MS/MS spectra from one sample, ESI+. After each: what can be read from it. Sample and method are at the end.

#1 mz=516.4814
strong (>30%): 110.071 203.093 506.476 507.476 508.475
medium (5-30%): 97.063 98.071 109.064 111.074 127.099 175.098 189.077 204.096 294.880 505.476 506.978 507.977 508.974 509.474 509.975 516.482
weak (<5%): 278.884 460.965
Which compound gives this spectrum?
By mass alone: 110.071 C5H8N3+, 98.071 C4H8N3+. No formula scored well. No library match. tR 7.0 min.

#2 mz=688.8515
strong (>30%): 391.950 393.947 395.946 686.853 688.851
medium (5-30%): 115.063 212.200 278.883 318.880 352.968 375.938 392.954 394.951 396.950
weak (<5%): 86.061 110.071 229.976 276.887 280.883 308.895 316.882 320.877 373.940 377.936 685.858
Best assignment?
Likely inorganic or metal-containing ion. tR 6.9 min.

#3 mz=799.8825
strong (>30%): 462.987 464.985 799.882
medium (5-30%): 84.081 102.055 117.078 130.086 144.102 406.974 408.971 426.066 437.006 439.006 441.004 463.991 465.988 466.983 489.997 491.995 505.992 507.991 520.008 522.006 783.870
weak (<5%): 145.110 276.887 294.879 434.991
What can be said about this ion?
By mass alone: 130.086 C6H12NO2+, 102.055 C4H8NO2+. No formula scored well. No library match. tR 7.0 min.

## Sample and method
Sample origin: Iotrochota (sponge)
Material: frozen sponge tissue
Setting: Solomon Islands
Extract: dichloromethane-methanol (1:1)
Method: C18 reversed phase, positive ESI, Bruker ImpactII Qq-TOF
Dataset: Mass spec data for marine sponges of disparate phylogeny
Tags: Marine sponge, Natural products
